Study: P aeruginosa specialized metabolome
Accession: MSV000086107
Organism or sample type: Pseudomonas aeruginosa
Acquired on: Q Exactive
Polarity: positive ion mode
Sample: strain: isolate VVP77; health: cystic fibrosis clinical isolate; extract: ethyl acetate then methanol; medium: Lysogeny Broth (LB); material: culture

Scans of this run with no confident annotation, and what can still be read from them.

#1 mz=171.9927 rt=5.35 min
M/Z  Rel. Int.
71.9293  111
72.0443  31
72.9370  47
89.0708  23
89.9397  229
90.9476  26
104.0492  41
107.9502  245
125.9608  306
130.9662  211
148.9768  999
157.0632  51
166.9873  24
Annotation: Reads as inorganic or metal-containing ion. Confidence 0.80.

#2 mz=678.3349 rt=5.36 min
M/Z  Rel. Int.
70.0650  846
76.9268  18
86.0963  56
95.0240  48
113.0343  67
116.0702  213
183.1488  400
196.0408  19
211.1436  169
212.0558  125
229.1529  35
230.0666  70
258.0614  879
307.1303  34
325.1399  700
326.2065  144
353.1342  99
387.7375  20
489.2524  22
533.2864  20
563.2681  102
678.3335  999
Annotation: By mass alone: 116.0702 C5H10NO2+, 113.0343 C4H5N2O2+, 95.0240 C4H3N2O+, 86.0963 C5H12N+, 70.0650 C4H8N+.

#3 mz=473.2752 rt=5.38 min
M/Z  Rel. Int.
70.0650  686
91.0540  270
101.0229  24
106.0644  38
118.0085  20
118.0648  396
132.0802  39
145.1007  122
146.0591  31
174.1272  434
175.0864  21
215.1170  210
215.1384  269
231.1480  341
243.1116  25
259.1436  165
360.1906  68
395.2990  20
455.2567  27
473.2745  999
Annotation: Best ion formula, uncertain: C25H37N4O5+. Confidence 0.71.
Fragment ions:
m/z 473.2745 C25H37N4O5+ (precursor)
m/z 360.1906 C19H26N3O4+ (C6H11NO lost)
m/z 259.1436 C15H19N2O2+
m/z 231.1480 C14H19N2O+
m/z 215.1384 C10H19N2O3+
m/z 215.1170 C13H15N2O+
m/z 174.1272 C12H16N+
m/z 146.0591 C9H8NO+
m/z 145.1007 C11H13+
m/z 132.0802 C9H10N+
m/z 118.0648 C8H8N+
m/z 106.0644 C7H8N+
m/z 91.0540 C7H7+
m/z 70.0650 C4H8N+

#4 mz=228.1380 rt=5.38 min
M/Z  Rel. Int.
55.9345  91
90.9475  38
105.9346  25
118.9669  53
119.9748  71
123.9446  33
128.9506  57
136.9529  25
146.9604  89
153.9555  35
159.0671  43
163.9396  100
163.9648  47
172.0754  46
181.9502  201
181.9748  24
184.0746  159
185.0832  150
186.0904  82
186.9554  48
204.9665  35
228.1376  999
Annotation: Neutral losses: C3H6 to 186.0904, C4H8 to 172.0754.

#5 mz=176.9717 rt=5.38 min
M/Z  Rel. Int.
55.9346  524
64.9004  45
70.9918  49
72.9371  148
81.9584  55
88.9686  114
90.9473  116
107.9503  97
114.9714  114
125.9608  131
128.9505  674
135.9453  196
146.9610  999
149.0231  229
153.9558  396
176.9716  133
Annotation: Reads as inorganic or metal-containing ion. Confidence 0.80.

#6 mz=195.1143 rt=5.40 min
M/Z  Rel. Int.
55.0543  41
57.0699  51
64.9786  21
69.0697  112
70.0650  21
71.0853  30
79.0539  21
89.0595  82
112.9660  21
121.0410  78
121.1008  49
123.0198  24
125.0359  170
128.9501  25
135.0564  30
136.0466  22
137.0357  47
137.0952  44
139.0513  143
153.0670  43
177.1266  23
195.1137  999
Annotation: Neutral losses: C3H6 to 153.0670, C4H8 to 139.0513. By mass alone: 121.1008 C9H13+, 89.0595 C4H9O2+, 79.0539 C6H7+, 71.0853 C5H11+, 70.0650 C4H8N+, 69.0697 C5H9+, 57.0699 C4H9+, 55.0543 C4H7+.

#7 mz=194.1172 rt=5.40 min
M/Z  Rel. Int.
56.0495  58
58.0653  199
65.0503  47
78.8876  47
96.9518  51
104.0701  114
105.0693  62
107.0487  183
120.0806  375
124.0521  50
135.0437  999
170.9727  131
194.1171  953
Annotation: Tentatively (4-carboxyphenyl)methyl-trimethylazanium, C[N+](C)(C)Cc1ccc(C(=O)O)cc1 (C11H16NO2, [M]+). Confidence 0.53.
Fragment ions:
m/z 194.1171 C11H16NO2+ (precursor)
m/z 135.0437 C8H7O2+ (C3H9N lost)
m/z 120.0806 C8H10N+ (C3H6O2 lost)
m/z 107.0487 C7H7O+ (C4H9NO lost)
m/z 105.0693 C8H9+ (C3H7NO2 lost)
m/z 104.0701 C4H10NO2+ (C7H6 lost)
m/z 58.0653 C3H8N+ (C8H8O2 lost)
m/z 56.0495 C3H6N+ (C8H10O2 lost)
Structure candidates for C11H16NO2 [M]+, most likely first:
(4-carboxyphenyl)methyl-trimethylazanium, C[N+](C)(C)Cc1ccc(C(=O)O)cc1, p=53%
(3-carboxyphenyl)methyl-trimethylazanium, C[N+](C)(C)Cc1cccc(C(=O)O)c1, p=6%
other, p=41%

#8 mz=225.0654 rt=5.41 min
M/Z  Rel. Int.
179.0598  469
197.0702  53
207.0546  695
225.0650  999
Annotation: [M+H]+ of C13H8N2O2, probably phenazine-1-carboxylic acid, O=C(O)c1cccc2nc3ccccc3nc12. Class: Diazanaphthalenes. Confidence 0.90.
Fragment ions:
m/z 225.0650 C13H9N2O2+ (precursor)
m/z 207.0546 C13H7N2O+ (H2O lost)
m/z 197.0702 C12H9N2O+ (CO lost)
m/z 179.0598 C12H7N2+ (CH2O2 lost)
Structure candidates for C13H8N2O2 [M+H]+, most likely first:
phenazine-1-carboxylic acid, O=C(O)c1cccc2nc3ccccc3nc12, p=90%
other, p=10%

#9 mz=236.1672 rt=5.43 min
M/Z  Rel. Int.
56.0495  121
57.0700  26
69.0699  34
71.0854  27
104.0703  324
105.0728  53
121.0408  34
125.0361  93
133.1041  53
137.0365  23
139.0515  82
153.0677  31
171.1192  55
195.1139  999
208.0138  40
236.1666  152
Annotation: By mass alone: 104.0703 C4H10NO2+.

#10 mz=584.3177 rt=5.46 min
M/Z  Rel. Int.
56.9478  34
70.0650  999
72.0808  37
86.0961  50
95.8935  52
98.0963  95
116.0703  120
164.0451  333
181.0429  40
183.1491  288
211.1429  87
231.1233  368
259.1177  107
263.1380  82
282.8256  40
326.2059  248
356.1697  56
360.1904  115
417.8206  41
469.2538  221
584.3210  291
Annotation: Best ion formula, uncertain: C29H42N7O6+. Confidence 0.67.
Fragment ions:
m/z 584.3210 C29H42N7O6+ (precursor)
m/z 469.2538 C24H33N6O4+ (C5H9NO2 lost)
m/z 356.1697 C18H22N5O3+
m/z 326.2059 C16H28N3O4+
m/z 263.1380 C14H19N2O3+
m/z 211.1429 C11H19N2O2+
m/z 183.1491 C10H19N2O+
m/z 164.0451 C7H6N3O2+
m/z 116.0703 C5H10NO2+
m/z 98.0963 C6H12N+
m/z 86.0961 C5H12N+
m/z 70.0650 C4H8N+

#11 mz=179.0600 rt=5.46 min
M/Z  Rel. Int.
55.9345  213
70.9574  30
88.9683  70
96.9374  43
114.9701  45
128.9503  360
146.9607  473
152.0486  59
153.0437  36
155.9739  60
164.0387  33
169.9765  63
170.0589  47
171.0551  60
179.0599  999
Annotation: Best ion formula, uncertain: C12H7N2+. May be an in-source fragment. Much of the strong signal is not assigned to this ion.

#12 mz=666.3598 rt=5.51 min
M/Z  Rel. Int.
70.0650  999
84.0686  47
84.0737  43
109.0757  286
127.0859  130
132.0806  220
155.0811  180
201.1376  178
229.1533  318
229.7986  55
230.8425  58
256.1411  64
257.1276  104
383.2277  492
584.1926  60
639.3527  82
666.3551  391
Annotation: Ion C34H48N7O7+, likely [M+H]+ of C34H47N7O7; structure open. Confidence 0.74.
Fragment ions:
m/z 666.3551 C34H48N7O7+ (precursor)
m/z 639.3527 C33H47N6O7+ (HCN lost)
m/z 383.2277 C18H31N4O5+
m/z 257.1276 C15H17N2O2+
m/z 256.1411 C10H18N5O3+
m/z 229.1533 C11H21N2O3+
m/z 201.1376 C13H17N2+
m/z 155.0811 C7H11N2O2+
m/z 132.0806 C9H10N+
m/z 127.0859 C6H11N2O+
m/z 109.0757 C6H9N2+
m/z 70.0650 C4H8N+

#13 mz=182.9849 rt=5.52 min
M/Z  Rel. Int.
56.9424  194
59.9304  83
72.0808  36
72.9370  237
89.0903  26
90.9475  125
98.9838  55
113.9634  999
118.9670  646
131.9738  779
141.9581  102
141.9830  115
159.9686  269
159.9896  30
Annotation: Reads as inorganic or metal-containing ion. Confidence 0.80.

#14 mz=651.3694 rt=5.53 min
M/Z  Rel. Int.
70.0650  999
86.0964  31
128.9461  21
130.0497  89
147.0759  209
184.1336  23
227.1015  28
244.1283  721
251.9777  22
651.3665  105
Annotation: Best ion formula, uncertain: C31H51N6O9+. Confidence 0.77.
Fragment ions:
m/z 651.3665 C31H51N6O9+ (precursor)
m/z 244.1283 C10H18N3O4+
m/z 147.0759 C5H11N2O3+
m/z 130.0497 C5H8NO3+
m/z 70.0650 C4H8N+

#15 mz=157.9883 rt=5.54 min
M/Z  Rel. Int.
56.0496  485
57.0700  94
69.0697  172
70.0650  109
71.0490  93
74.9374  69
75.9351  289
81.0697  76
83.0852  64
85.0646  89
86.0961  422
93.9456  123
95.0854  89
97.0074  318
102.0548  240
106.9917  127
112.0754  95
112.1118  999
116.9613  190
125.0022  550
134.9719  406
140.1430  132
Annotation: No confident match or formula.

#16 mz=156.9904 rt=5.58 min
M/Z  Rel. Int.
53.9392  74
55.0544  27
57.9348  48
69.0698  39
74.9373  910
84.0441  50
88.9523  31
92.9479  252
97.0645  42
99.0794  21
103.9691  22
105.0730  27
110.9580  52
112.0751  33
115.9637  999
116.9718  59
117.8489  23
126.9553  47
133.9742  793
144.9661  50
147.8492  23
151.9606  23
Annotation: Reads as inorganic or metal-containing ion. Confidence 0.80.

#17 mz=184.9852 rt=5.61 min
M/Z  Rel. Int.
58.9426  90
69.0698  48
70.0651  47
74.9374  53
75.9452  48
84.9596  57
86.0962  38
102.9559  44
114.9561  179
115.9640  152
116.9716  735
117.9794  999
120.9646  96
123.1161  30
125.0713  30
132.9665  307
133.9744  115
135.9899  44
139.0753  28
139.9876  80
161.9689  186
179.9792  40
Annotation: Reads as inorganic or metal-containing ion. Confidence 0.80.

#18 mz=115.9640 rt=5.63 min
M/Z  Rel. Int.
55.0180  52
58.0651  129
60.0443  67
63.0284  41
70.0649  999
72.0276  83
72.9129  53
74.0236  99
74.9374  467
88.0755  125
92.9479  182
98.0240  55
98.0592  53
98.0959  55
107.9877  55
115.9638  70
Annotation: Not annotated.

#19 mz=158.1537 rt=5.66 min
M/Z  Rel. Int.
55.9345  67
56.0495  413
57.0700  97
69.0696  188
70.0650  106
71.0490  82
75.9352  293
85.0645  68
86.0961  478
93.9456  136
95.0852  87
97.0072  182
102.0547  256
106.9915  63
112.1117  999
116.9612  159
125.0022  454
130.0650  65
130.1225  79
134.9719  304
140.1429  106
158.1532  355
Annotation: Ion C9H20NO+, likely [M+H]+ of C9H19NO; structure open. Confidence 0.84.
Fragment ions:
m/z 158.1532 C9H20NO+ (precursor)
m/z 140.1429 C9H18N+ (H2O lost)
m/z 130.1225 C7H16NO+ (C2H4 lost)
m/z 112.1117 C7H14N+ (C2H6O lost)
m/z 95.0852 C7H11+ (C2H9NO lost)
m/z 86.0961 C5H12N+ (C4H8O lost)
m/z 85.0645 C5H9O+ (C4H11N lost)
m/z 71.0490 C4H7O+ (C5H13N lost)
m/z 70.0650 C4H8N+ (C5H12O lost)
m/z 69.0696 C5H9+ (C4H11NO lost)
m/z 57.0700 C4H9+ (C5H11NO lost)
m/z 56.0495 C3H6N+ (C6H14O lost)

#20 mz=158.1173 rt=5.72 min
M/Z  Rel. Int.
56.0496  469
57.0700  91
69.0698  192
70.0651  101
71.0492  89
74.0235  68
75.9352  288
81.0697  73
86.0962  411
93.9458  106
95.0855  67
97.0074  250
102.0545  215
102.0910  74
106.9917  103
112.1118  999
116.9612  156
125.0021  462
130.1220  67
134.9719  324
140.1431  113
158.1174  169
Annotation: Ion C8H16NO2+, likely [M+H]+ of C8H15NO2; structure open. Class: Carboxylic acids and derivatives. Confidence 0.80.
Fragment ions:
m/z 158.1174 C8H16NO2+ (precursor)
m/z 130.1220 C7H16NO+ (CO lost)
m/z 112.1118 C7H14N+ (CH2O2 lost)
m/z 102.0910 C5H12NO+ (C3H4O lost)
m/z 102.0545 C4H8NO2+ (C4H8 lost)
m/z 95.0855 C7H11+ (CH5NO2 lost)
m/z 86.0962 C5H12N+ (C3H4O2 lost)
m/z 81.0697 C6H9+ (C2H7NO2 lost)
m/z 74.0235 C2H4NO2+ (C6H12 lost)
m/z 71.0492 C4H7O+ (C4H9NO lost)
m/z 70.0651 C4H8N+ (C4H8O2 lost)
m/z 69.0698 C5H9+ (C3H7NO2 lost)
m/z 57.0700 C4H9+ (C4H7NO2 lost)
m/z 56.0496 C3H6N+ (C5H10O2 lost)

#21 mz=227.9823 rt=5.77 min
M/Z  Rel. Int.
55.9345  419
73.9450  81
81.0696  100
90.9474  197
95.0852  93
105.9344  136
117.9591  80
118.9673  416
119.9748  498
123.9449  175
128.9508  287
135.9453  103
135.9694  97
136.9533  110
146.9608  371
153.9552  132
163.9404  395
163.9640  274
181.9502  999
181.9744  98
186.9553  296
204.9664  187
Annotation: Reads as inorganic or metal-containing ion. Confidence 0.80.

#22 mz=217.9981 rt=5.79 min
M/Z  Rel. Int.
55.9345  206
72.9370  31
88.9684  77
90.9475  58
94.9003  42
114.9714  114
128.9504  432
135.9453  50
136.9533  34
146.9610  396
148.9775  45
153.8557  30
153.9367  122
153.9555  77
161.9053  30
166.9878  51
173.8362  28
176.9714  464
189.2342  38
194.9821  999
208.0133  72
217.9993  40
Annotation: Reads as inorganic or metal-containing ion. Confidence 0.80.
